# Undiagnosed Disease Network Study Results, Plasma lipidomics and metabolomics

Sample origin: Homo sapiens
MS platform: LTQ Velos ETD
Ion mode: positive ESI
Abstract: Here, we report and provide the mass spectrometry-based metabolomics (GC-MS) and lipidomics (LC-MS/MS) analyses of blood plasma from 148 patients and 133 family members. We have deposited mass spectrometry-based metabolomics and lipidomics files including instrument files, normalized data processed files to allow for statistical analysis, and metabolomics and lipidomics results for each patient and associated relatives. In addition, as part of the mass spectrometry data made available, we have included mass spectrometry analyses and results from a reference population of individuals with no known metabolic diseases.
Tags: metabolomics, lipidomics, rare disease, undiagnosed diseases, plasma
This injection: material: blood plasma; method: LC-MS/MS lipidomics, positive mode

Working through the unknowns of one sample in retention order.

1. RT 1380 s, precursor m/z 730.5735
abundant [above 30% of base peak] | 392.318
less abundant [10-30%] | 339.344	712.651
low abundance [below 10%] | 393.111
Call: Composition C41H81NO7P+; not identified further. Likely class: Glycerophospholipids. A better scan would help confirm this. (p = 0.97)

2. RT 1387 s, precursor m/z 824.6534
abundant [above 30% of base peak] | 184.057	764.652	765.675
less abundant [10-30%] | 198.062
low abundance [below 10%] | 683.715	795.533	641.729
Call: Best ion formula, uncertain: C48H91NO7P+. A better scan would help confirm this.

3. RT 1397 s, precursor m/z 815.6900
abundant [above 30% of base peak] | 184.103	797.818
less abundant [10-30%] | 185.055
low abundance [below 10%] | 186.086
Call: Best ion formula, uncertain: C47H94N2O6P+. The selected precursor is its M+2 isotope peak.

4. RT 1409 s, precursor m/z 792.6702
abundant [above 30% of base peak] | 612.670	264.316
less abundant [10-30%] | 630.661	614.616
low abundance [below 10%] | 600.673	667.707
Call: Composition C48H90NO7+; not identified further. A better scan would help confirm this.

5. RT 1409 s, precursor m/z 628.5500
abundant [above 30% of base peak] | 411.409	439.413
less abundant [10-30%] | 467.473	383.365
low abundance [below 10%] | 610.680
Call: Composition C37H74NO6+; not identified further. A better scan would help confirm this.

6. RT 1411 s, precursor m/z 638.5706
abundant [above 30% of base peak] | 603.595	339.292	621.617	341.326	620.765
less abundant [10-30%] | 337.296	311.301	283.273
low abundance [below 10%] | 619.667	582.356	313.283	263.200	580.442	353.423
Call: Best ion formula, uncertain: C39H76NO5+. A better scan would help confirm this. Much of the strong signal is not assigned to this ion.

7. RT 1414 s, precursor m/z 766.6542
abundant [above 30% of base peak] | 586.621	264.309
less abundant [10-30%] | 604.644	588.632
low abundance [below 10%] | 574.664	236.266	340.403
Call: Composition C46H88NO7+; not identified further. A better scan would help confirm this.

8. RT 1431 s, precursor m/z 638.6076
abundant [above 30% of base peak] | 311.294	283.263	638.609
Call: Best ion formula, uncertain: C40H80NO4+. (p = 0.85).
Fragment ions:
  m/z 638.609 precursor
  m/z 311.294 C20H39O2+
  m/z 283.263 C18H35O2+

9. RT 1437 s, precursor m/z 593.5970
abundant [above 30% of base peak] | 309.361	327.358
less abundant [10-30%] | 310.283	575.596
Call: Best ion formula, uncertain: C38H77N2O2+. A better scan would help confirm this. Much of the strong signal is not assigned to this ion.

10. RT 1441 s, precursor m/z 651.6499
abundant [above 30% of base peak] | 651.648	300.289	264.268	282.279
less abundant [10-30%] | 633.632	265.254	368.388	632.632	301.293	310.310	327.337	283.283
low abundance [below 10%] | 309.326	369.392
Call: Likely inorganic or metal-containing ion. A better scan would help confirm this. (p = 0.78)

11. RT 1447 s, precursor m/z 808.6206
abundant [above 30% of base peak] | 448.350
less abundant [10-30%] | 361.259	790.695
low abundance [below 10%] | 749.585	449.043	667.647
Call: Composition C47H87NO7P+; not identified further. A better scan would help confirm this.

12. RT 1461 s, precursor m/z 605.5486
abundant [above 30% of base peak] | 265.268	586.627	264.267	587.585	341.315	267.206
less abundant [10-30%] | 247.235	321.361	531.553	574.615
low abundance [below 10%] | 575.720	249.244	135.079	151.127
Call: Composition C39H73O4+; not identified further. A better scan would help confirm this.

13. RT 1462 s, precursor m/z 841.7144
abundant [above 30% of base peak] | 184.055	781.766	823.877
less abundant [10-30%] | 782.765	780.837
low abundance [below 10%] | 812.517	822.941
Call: Best ion formula, uncertain: C49H98N2O6P+. A better scan would help confirm this. Much of the strong signal is not assigned to this ion.

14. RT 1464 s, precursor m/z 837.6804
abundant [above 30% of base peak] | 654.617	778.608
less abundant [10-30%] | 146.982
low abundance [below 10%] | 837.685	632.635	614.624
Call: Probably SM 42:1;O2, C47H95N2O6P, as [M+Na]+. (p = 0.83).
Fragment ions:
  m/z 837.685 precursor
  m/z 778.608 C44H86NNaO6P+ loss of C3H9N
  m/z 146.982 C2H5NaO4P+

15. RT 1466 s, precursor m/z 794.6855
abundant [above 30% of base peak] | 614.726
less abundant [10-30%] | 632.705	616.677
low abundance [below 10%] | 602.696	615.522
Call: Composition C48H92NO7+; not identified further. A better scan would help confirm this. Much of the strong signal is not assigned to this ion.
